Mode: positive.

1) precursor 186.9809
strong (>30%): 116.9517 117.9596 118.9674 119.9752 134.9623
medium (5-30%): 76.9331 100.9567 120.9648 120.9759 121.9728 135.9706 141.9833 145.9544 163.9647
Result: Likely inorganic or metal-containing ion. Estimated probability 0.80. Eluted at 467 s.

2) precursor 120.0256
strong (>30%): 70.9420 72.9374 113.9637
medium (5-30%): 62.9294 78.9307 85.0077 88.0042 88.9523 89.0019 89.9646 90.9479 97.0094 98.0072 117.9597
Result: Likely inorganic or metal-containing ion. Estimated probability 0.80. Eluted at 467 s.

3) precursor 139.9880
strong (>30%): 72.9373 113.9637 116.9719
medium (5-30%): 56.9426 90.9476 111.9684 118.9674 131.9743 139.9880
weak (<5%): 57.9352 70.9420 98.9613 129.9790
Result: Likely inorganic or metal-containing ion. Estimated probability 0.80. Eluted at 468 s.

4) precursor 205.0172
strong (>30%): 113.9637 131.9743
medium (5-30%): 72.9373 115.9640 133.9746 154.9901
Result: Likely inorganic or metal-containing ion. Estimated probability 0.80. Eluted at 468 s.

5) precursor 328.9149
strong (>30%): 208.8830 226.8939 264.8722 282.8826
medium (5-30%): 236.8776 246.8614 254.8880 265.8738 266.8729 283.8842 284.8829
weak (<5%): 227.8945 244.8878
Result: Likely inorganic or metal-containing ion. Estimated probability 0.80. Eluted at 468 s.

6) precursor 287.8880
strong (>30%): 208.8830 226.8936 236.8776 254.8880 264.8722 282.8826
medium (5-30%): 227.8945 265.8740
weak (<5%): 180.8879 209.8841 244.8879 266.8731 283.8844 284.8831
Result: Likely inorganic or metal-containing ion. Estimated probability 0.80. Eluted at 468 s.

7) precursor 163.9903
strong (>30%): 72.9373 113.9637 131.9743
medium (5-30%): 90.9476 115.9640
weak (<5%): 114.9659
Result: Likely inorganic or metal-containing ion. Estimated probability 0.80. Eluted at 469 s.

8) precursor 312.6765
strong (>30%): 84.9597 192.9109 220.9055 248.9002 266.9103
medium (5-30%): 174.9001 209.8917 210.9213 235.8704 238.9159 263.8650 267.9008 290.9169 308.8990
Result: Likely inorganic or metal-containing ion. Estimated probability 0.80. Eluted at 469 s.

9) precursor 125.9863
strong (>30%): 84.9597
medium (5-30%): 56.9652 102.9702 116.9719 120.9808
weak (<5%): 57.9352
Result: Likely inorganic or metal-containing ion. Estimated probability 0.80. Eluted at 470 s.

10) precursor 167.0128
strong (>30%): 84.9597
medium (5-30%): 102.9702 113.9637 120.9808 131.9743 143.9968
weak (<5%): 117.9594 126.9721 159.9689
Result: Likely inorganic or metal-containing ion. Estimated probability 0.80. Eluted at 471 s.

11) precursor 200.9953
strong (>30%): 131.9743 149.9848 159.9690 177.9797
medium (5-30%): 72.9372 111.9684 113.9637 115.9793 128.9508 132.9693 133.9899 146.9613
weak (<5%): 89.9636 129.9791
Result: Likely inorganic or metal-containing ion. Estimated probability 0.80. Eluted at 472 s.

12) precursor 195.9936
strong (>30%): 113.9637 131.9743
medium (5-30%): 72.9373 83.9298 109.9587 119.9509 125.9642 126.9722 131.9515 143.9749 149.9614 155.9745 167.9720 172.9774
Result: Likely inorganic or metal-containing ion. Estimated probability 0.80. Eluted at 472 s.

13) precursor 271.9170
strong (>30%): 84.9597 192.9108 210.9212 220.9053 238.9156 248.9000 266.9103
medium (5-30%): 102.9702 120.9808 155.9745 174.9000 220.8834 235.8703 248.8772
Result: Likely inorganic or metal-containing ion. Estimated probability 0.80. Eluted at 472 s.

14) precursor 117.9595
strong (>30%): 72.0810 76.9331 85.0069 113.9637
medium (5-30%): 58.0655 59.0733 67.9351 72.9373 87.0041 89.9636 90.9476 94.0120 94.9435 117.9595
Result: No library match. Formula: undetermined. Mass differences fit HCN to 90.9476, CH3NO to 72.9373. Eluted at 474 s.

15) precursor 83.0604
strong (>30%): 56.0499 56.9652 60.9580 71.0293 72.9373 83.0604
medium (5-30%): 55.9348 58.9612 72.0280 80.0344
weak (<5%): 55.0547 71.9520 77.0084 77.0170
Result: The ion is C4H7N2+. This scan alone may not settle the call. Much of the strong signal is not assigned to this ion. Eluted at 474 s.

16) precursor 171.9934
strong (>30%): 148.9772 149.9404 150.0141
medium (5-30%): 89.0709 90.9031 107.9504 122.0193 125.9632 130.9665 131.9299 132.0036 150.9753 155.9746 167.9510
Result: Likely inorganic or metal-containing ion. Estimated probability 0.80. Eluted at 475 s.

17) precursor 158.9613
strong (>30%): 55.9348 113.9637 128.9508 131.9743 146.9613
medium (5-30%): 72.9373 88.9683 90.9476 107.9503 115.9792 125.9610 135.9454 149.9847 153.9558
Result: Likely inorganic or metal-containing ion. Estimated probability 0.80. Eluted at 476 s.

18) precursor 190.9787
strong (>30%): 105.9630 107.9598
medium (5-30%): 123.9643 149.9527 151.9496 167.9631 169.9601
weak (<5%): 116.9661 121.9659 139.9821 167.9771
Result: Likely inorganic or metal-containing ion. Estimated probability 0.80. Eluted at 477 s.

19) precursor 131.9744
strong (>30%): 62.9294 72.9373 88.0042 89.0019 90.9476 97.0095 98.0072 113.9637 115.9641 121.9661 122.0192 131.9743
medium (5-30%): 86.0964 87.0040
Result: Reads as iron adduct ion (FeC2H6NO2+). Estimated probability 0.97. Eluted at 478 s.

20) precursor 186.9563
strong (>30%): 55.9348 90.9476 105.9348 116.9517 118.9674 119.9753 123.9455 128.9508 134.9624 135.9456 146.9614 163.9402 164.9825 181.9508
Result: Likely inorganic or metal-containing ion. Estimated probability 0.80. Eluted at 478 s.

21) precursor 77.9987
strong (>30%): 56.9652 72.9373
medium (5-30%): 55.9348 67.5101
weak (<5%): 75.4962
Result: Likely inorganic or metal-containing ion. Estimated probability 0.80. Eluted at 479 s.

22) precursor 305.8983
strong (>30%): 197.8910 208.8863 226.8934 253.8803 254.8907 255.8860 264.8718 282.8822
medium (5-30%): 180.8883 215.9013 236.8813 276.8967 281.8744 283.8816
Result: Likely inorganic or metal-containing ion. Estimated probability 0.80. Eluted at 479 s.

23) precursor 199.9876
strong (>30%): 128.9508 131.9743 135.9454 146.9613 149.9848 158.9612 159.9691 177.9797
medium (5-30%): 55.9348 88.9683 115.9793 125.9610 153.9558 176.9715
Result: Likely inorganic or metal-containing ion. Estimated probability 0.80. Eluted at 479 s.

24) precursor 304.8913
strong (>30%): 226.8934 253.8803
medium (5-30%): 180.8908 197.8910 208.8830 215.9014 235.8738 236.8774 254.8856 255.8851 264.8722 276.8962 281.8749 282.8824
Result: Likely inorganic or metal-containing ion. Estimated probability 0.80. Eluted at 481 s.

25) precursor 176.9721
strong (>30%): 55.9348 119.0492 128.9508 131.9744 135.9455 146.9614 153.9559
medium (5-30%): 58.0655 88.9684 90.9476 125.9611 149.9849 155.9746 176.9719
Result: Likely inorganic or metal-containing ion. Estimated probability 0.80. Eluted at 482 s.

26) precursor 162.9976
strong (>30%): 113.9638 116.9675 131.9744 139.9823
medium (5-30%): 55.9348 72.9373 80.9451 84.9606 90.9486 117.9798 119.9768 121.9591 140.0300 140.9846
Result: Likely inorganic or metal-containing ion. Estimated probability 0.80. Eluted at 482 s.

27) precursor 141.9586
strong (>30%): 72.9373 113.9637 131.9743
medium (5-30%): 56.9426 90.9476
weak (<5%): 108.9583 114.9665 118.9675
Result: Likely inorganic or metal-containing ion. Estimated probability 0.80. Eluted at 484 s.

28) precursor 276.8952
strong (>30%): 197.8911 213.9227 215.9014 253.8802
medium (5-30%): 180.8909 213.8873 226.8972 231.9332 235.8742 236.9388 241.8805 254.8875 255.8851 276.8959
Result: Likely inorganic or metal-containing ion. Estimated probability 0.80. Eluted at 484 s.

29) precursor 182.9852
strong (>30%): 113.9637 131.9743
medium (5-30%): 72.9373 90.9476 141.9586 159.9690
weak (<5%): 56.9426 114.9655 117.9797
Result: Likely inorganic or metal-containing ion. Estimated probability 0.80. Eluted at 487 s.

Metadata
Mass spectrometer: Q-Exactive
Run type: blank
Title: Mouse Fecal Metabolites
